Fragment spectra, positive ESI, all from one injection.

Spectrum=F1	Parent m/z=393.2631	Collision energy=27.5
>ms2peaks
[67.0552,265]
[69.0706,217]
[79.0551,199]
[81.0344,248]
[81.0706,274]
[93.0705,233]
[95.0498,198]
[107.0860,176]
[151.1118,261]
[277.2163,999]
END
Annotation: Ion formula probably C23H37O5+.
Peak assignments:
  67.0552 C5H7+
  69.0706 C5H9+
  79.0551 C6H7+
  81.0344 C5H5O+
  81.0706 C6H9+
  93.0705 C7H9+
  95.0498 C6H7O+
  107.0860 C8H11+
  151.1118 C10H15O+
  277.2163 C18H29O2+

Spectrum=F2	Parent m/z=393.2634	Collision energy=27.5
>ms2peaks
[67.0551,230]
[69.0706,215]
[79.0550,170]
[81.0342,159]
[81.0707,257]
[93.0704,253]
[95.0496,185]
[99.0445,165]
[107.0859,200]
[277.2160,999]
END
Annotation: Ion formula probably C23H37O5+.
Peak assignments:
  67.0551 C5H7+
  69.0706 C5H9+
  79.0550 C6H7+
  81.0342 C5H5O+
  81.0707 C6H9+
  93.0704 C7H9+
  95.0496 C6H7O+
  99.0445 C5H7O2+
  107.0859 C8H11+
  277.2160 C18H29O2+

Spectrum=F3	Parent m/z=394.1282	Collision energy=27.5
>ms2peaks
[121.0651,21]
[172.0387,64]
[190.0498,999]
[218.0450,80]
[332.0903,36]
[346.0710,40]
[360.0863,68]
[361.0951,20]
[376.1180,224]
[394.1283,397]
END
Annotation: Ion formula probably C22H20NO6+.
Peak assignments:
  172.0387 C10H6NO2+
  190.0498 C10H8NO3+
  218.0450 C11H8NO4+
  346.0710 C20H12NO5+ (C2H8O lost)
  360.0863 C21H14NO5+ (CH6O lost)
  376.1180 C22H18NO5+ (H2O lost)
  394.1283 C22H20NO6+ precursor

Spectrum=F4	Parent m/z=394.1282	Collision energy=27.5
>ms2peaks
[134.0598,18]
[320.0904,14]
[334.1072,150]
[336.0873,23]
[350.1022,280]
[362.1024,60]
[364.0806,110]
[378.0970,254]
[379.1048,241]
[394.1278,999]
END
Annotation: C22H20NO6+; most likely C22H20NO6 as [M]+. No structure assigned. Class: Protoberberine alkaloids and derivatives.
Peak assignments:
  134.0598 C8H8NO+
  334.1072 C20H16NO4+ (C2H4O2 lost)
  336.0873 C19H14NO5+ (C3H6O lost)
  350.1022 C20H16NO5+ (C2H4O lost)
  362.1024 C21H16NO5+ (CH4O lost)
  364.0806 C20H14NO6+ (C2H6 lost)
  378.0970 C21H16NO6+ (CH4 lost)
  379.1048 C21H17NO6+•
  394.1278 C22H20NO6+ precursor
Structure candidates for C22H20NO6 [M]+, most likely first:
  COc1ccc2c(CC(=O)O)c3[n+](cc2c1OC)CCc1cc2c(cc1-3)OCO2: 12%
  COc1ccc2cc3[n+](cc2c1OC)C(CC(=O)O)Cc1cc2c(cc1-3)OCO2: 4%
  something else: 84%

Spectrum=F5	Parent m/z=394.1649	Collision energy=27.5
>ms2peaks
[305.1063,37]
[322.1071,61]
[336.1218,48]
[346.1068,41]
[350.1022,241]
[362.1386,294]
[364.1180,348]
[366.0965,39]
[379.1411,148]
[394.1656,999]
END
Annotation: C23H24NO5+; most likely C23H24NO5 as [M]+. No structure assigned.
Peak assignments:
  322.1071 C19H16NO4+ (C4H8O lost)
  346.1068 C21H16NO4+ (C2H8O lost)
  350.1022 C20H16NO5+ (C3H8 lost)
  362.1386 C22H20NO4+ (CH4O lost)
  364.1180 C21H18NO5+ (C2H6 lost)
  379.1411 C22H21NO5+•
  394.1656 C23H24NO5+ precursor

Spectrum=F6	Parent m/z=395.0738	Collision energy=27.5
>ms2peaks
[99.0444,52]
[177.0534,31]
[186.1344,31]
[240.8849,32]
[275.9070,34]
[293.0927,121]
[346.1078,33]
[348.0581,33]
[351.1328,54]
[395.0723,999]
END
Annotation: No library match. No formula scored well. Small ions: 99.0444 C5H7O2+.

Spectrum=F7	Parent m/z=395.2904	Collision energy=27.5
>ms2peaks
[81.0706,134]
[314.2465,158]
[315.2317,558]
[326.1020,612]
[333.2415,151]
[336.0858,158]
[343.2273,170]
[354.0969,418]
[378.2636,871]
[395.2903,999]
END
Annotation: Ion formula probably C22H39N2O4+.
Peak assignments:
  81.0706 C6H9+
  315.2317 C21H31O2+ (CH8N2O2 lost)
  333.2415 C21H33O3+ (CH6N2O lost)
  378.2636 C22H36NO4+ (NH3 lost)
  395.2903 C22H39N2O4+ precursor

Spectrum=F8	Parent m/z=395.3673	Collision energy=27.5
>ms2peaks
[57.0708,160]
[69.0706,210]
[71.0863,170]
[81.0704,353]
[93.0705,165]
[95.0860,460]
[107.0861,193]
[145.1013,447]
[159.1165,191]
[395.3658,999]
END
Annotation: C29H47+; most likely C29H50O2 as [M+H-2H2O]+. No structure assigned. Class: Steroids and steroid derivatives.
Peak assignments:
  57.0708 C4H9+
  69.0706 C5H9+
  71.0863 C5H11+
  81.0704 C6H9+
  93.0705 C7H9+
  95.0860 C7H11+
  107.0861 C8H11+
  145.1013 C11H13+
  159.1165 C12H15+
  395.3658 C29H47+ precursor

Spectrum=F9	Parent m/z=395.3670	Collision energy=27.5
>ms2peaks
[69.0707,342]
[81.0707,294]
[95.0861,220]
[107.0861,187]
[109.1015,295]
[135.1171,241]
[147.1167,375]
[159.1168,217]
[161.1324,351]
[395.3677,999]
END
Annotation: C29H47+; most likely C29H50O2 as [M+H-2H2O]+. No structure assigned. Class: Steroids and steroid derivatives.
Peak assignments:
  69.0707 C5H9+
  81.0707 C6H9+
  95.0861 C7H11+
  107.0861 C8H11+
  109.1015 C8H13+
  135.1171 C10H15+
  147.1167 C11H15+
  159.1168 C12H15+
  161.1324 C12H17+
  395.3677 C29H47+ precursor

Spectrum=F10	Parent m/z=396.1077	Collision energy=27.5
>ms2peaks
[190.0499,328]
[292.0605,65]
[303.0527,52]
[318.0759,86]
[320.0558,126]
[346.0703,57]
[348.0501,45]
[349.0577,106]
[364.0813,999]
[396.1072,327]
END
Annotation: C21H18NO7+; most likely C21H17NO7 as [M+H]+. No structure assigned.
Peak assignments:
  190.0499 C10H8NO3+
  292.0605 C17H10NO4+
  318.0759 C19H12NO4+ (C2H6O3 lost)
  320.0558 C18H10NO5+ (C3H8O2 lost)
  346.0703 C20H12NO5+ (CH6O2 lost)
  348.0501 C19H10NO6+ (C2H8O lost)
  349.0577 C19H11NO6+•
  364.0813 C20H14NO6+ (CH4O lost)
  396.1072 C21H18NO7+ precursor
Structure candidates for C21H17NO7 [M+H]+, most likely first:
  COC(=O)c1c(C(=O)c2nccc3cc4c(cc23)OCO4)ccc(OC)c1OC: 8%
  COC1OC(C)(c2nccc3cc4c(c(O)c23)OCO4)c2ccc3c(c21)OCO3 (in silico): 7%
  something else: 85%

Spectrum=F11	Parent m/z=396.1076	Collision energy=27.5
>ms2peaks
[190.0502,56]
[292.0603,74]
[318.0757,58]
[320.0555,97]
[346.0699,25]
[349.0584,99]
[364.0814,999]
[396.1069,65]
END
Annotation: C21H18NO7+; most likely C21H17NO7 as [M+H]+. No structure assigned.
Peak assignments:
  190.0502 C10H8NO3+
  292.0603 C17H10NO4+
  318.0757 C19H12NO4+ (C2H6O3 lost)
  320.0555 C18H10NO5+ (C3H8O2 lost)
  364.0814 C20H14NO6+ (CH4O lost)
  396.1069 C21H18NO7+ precursor
Structure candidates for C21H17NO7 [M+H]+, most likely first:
  COC(=O)c1c(C(=O)c2nccc3cc4c(cc23)OCO4)ccc(OC)c1OC: 8%
  COC1OC(C)(c2nccc3cc4c(c(O)c23)OCO4)c2ccc3c(c21)OCO3 (in silico): 7%
  something else: 85%

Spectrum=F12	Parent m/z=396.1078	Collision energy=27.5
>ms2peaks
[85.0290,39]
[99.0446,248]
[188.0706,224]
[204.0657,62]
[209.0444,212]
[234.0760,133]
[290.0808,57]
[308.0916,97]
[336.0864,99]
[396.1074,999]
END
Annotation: Ion formula probably C21H18NO7+.
Peak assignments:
  85.0290 C4H5O2+
  99.0446 C5H7O2+
  188.0706 C11H10NO2+
  204.0657 C11H10NO3+
  209.0444 C10H9O5+
  234.0760 C12H12NO4+
  290.0808 C18H12NO3+
  308.0916 C18H14NO4+ (C3H4O3 lost)
  336.0864 C19H14NO5+ (C2H4O2 lost)
  396.1074 C21H18NO7+ precursor

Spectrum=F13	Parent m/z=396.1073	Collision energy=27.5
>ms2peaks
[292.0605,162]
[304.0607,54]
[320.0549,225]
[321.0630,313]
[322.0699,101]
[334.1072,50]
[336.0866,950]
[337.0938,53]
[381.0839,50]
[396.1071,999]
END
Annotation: Ion formula probably C21H18NO7+.
Peak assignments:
  292.0605 C17H10NO4+
  304.0607 C18H10NO4+ (C3H8O3 lost)
  320.0549 C18H10NO5+ (C3H8O2 lost)
  321.0630 C18H11NO5+•
  322.0699 C18H12NO5+ (C3H6O2 lost)
  334.1072 C20H16NO4+ (CH2O3 lost)
  336.0866 C19H14NO5+ (C2H4O2 lost)
  396.1071 C21H18NO7+ precursor

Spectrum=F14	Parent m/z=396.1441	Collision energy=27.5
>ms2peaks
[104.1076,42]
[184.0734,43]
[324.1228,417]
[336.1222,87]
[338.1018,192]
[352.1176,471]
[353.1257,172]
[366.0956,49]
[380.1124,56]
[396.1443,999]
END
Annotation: Tentatively COc1cc2c(cc1OC)-c1cc3cc(OC)c(OC)cc3c(=O)c(=O)n1CC2 or a related isomer (C22H21NO6, [M+H]+).
Peak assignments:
  324.1228 C19H18NO4+ (C3H4O2 lost)
  336.1222 C20H18NO4+ (C2H4O2 lost)
  338.1018 C19H16NO5+ (C3H6O lost)
  352.1176 C20H18NO5+ (C2H4O lost)
  353.1257 C20H19NO5+•
  380.1124 C21H18NO6+ (CH4 lost)
  396.1443 C22H22NO6+ precursor
Structure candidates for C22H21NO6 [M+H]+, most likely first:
  COc1cc2c(cc1OC)-c1cc3cc(OC)c(OC)cc3c(=O)c(=O)n1CC2: 31%
  COc1cc2c(cc1OC)-c1c(C=O)c3ccc(OC)c(OC)c3c(=O)n1CC2: 22%
  COc1cc2cc3n(c(=O)c2cc1OC)CCc1cc(OC)c(OC(C)=O)cc1-3: 6%
  something else: 41%

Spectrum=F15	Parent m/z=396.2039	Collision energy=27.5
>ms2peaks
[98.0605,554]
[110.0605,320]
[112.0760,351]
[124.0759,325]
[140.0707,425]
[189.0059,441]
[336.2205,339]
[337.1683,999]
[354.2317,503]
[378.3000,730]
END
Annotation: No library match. No formula scored well. Small ions: 140.0707 C7H10NO2+, 124.0759 C7H10NO+, 112.0760 C6H10NO+, 110.0605 C6H8NO+, 98.0605 C5H8NO+.

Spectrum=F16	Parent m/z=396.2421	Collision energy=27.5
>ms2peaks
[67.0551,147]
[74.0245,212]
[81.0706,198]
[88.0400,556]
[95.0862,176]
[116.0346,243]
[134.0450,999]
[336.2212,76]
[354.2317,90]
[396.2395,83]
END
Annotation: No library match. Formula candidates: C18H38NO6S+ (61% of fragment height). Small ions: 116.0346 C4H6NO3+, 95.0862 C7H11+, 88.0400 C3H6NO2+.

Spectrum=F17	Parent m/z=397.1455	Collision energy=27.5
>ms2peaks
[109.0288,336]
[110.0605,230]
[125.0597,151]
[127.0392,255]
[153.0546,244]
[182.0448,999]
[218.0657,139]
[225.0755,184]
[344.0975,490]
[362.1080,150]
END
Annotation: Ion formula probably C14H25N2O11+.
Peak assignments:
  109.0288 C6H5O2+
  110.0605 C6H8NO+
  125.0597 C7H9O2+
  127.0392 C6H7O3+
  153.0546 C8H9O3+
  182.0448 C8H8NO4+
  218.0657 C8H12NO6+
  225.0755 C11H13O5+
  344.0975 C14H18NO9+ (2 H2O + NH3 lost)
  362.1080 C14H20NO10+ (H2O + NH3 lost)

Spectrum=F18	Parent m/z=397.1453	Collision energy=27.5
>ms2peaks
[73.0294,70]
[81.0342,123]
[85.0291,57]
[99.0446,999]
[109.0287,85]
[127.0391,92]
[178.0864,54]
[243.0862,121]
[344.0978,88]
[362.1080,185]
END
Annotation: C14H25N2O11+; most likely C14H21NO11 as [M+NH4]+. No structure assigned.
Peak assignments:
  73.0294 C3H5O2+
  81.0342 C5H5O+
  85.0291 C4H5O2+
  99.0446 C5H7O2+
  109.0287 C6H5O2+
  127.0391 C6H7O3+
  178.0864 C10H12NO2+
  243.0862 C11H15O6+
  344.0978 C14H18NO9+ (2 H2O + NH3 lost)
  362.1080 C14H20NO10+ (H2O + NH3 lost)

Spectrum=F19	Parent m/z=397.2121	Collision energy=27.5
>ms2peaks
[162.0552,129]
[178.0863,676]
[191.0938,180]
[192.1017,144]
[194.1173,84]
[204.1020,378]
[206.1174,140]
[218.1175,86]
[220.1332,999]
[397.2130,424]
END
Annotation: C23H29N2O4+; most likely C23H28N2O4 as [M+H]+. No structure assigned.
Peak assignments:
  162.0552 C9H8NO2+
  178.0863 C10H12NO2+
  191.0938 C11H13NO2+•
  192.1017 C11H14NO2+
  194.1173 C11H16NO2+
  204.1020 C12H14NO2+
  206.1174 C12H16NO2+
  218.1175 C13H16NO2+
  220.1332 C13H18NO2+
  397.2130 C23H29N2O4+ precursor

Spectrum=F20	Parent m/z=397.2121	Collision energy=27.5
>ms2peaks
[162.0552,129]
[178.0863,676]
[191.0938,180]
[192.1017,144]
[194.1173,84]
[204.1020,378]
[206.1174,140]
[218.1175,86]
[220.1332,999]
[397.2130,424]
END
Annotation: C23H29N2O4+; most likely C23H28N2O4 as [M+H]+. No structure assigned.
Peak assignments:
  162.0552 C9H8NO2+
  178.0863 C10H12NO2+
  191.0938 C11H13NO2+•
  192.1017 C11H14NO2+
  194.1173 C11H16NO2+
  204.1020 C12H14NO2+
  206.1174 C12H16NO2+
  218.1175 C13H16NO2+
  220.1332 C13H18NO2+
  397.2130 C23H29N2O4+ precursor

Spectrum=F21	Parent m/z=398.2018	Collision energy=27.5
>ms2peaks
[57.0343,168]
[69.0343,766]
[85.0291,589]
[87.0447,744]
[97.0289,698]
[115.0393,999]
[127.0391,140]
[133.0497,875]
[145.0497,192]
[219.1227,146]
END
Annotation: Tentatively 3-Methyl-3-butenyl apiosyl-(1->6)-glucoside, C=C(C)CCOC1OC(COC2OCC(O)(CO)C2O)C(O)C(O)C1O or a related isomer (C16H28O10, [M+NH4]+).
Peak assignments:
  57.0343 C3H5O+
  69.0343 C4H5O+
  85.0291 C4H5O2+
  87.0447 C4H7O2+
  97.0289 C5H5O2+
  115.0393 C5H7O3+
  127.0391 C6H7O3+
  133.0497 C5H9O4+
  145.0497 C6H9O4+
  219.1227 C10H19O5+
Structure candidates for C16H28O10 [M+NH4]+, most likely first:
  3-Methyl-3-butenyl apiosyl-(1->6)-glucoside, C=C(C)CCOC1OC(COC2OCC(O)(CO)C2O)C(O)C(O)C1O: 10%
  something else: 90%

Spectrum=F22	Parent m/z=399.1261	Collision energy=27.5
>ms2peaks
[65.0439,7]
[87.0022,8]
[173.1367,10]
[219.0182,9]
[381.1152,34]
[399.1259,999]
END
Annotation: Composition C16H24NaO10+; not identified further.

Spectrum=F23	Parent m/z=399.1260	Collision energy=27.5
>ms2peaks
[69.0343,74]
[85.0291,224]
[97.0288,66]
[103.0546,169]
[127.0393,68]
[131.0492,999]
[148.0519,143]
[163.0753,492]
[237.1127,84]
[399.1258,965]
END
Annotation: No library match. Formula candidates: C22H23O5S+ (87% of fragment height); C16H24NaO10+ (87% of fragment height). Top candidate: [M+H]+ of C22H22O5S. Under C22H23O5S+: fragment formulas: 237.1127 C13H17O4+, 163.0753 C10H11O2+, 131.0492 C9H7O+, 127.0393 C6H7O3+, 103.0546 C8H7+, 97.0288 C5H5O2+, 85.0291 C4H5O2+, 69.0343 C4H5O+.

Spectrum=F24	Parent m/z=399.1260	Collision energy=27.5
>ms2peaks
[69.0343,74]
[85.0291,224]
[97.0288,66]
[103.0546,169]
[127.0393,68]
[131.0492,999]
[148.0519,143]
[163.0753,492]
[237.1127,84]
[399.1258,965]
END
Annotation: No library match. Formula candidates: C22H23O5S+ (87% of fragment height); C16H24NaO10+ (87% of fragment height). Top candidate: [M+H]+ of C22H22O5S. Under C22H23O5S+: fragment formulas: 237.1127 C13H17O4+, 163.0753 C10H11O2+, 131.0492 C9H7O+, 127.0393 C6H7O3+, 103.0546 C8H7+, 97.0288 C5H5O2+, 85.0291 C4H5O2+, 69.0343 C4H5O+.

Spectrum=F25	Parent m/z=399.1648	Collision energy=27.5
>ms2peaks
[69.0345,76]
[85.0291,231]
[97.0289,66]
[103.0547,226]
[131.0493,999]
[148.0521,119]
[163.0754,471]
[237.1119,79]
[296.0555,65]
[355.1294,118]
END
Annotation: Tentatively COc1cc(C=CCO)ccc1OC(CO)COC1OC(CO)C(O)C(O)C1O or a related isomer (C19H28O10, [M+H-H2O]+).
Peak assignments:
  69.0345 C4H5O+
  85.0291 C4H5O2+
  97.0289 C5H5O2+
  103.0547 C8H7+
  131.0493 C9H7O+
  148.0521 C9H8O2+•
  163.0754 C10H11O2+
  237.1119 C13H17O4+
Structure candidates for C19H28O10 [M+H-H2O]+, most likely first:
  COc1cc(C=CCO)ccc1OC(CO)COC1OC(CO)C(O)C(O)C1O: 14%
  COc1cc(C=CCOC(CO)COC2OC(CO)C(O)C(O)C2O)ccc1O: 4%
  something else: 82%

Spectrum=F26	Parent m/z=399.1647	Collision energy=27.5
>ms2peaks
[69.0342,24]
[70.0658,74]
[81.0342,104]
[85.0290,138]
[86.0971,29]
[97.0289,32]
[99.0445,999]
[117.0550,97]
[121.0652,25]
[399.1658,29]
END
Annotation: Ion formula probably C19H27O9+.
Peak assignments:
  81.0342 C5H5O+
  85.0290 C4H5O2+
  99.0445 C5H7O2+
  117.0550 C5H9O3+
  399.1658 C19H27O9+ precursor

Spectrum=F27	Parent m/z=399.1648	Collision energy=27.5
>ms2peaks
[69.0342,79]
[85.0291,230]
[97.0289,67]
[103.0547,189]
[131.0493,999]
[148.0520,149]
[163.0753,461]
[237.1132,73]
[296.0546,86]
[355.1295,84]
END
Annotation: Tentatively COc1cc(C=CCO)ccc1OC(CO)COC1OC(CO)C(O)C(O)C1O or a related isomer (C19H28O10, [M+H-H2O]+).
Peak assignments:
  69.0342 C4H5O+
  85.0291 C4H5O2+
  97.0289 C5H5O2+
  103.0547 C8H7+
  131.0493 C9H7O+
  148.0520 C9H8O2+•
  163.0753 C10H11O2+
  237.1132 C13H17O4+
Structure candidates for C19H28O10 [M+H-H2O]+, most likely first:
  COc1cc(C=CCO)ccc1OC(CO)COC1OC(CO)C(O)C(O)C1O: 14%
  COc1cc(C=CCOC(CO)COC2OC(CO)C(O)C(O)C2O)ccc1O: 4%
  something else: 82%

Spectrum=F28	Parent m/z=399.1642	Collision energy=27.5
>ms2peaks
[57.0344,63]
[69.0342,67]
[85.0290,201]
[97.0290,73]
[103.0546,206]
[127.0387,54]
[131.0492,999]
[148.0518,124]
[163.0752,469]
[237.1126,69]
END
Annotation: Tentatively COc1cc(C=CCO)ccc1OC(CO)COC1OC(CO)C(O)C(O)C1O or a related isomer (C19H28O10, [M+H-H2O]+).
Peak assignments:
  57.0344 C3H5O+
  69.0342 C4H5O+
  85.0290 C4H5O2+
  97.0290 C5H5O2+
  103.0546 C8H7+
  127.0387 C6H7O3+
  131.0492 C9H7O+
  148.0518 C9H8O2+•
  163.0752 C10H11O2+
  237.1126 C13H17O4+
Structure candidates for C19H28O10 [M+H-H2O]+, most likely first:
  COc1cc(C=CCO)ccc1OC(CO)COC1OC(CO)C(O)C(O)C1O: 14%
  COc1cc(C=CCOC(CO)COC2OC(CO)C(O)C(O)C2O)ccc1O: 4%
  something else: 82%

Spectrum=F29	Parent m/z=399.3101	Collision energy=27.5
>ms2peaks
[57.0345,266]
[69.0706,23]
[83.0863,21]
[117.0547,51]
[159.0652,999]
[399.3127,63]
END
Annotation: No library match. Formula candidates: C23H43O5+ (48% of fragment height). Top candidate: [M+H]+ of C23H42O5. Under C23H43O5+: fragments: 159.0652 C7H11O4+, 117.0547 C5H9O3+, 57.0345 C3H5O+.

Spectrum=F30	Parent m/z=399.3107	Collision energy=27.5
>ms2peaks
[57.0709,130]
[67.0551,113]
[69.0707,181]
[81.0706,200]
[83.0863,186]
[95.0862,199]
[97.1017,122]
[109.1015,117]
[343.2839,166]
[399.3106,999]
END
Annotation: Ion formula probably C23H43O5+.
Peak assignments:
  57.0709 C4H9+
  67.0551 C5H7+
  69.0707 C5H9+
  81.0706 C6H9+
  83.0863 C6H11+
  95.0862 C7H11+
  97.1017 C7H13+
  109.1015 C8H13+
  343.2839 C20H39O4+ (C3H4O lost)
  399.3106 C23H43O5+ precursor

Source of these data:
Organism listed for the study: Coptis chinensis
Acquired on: Q Exactive
Project: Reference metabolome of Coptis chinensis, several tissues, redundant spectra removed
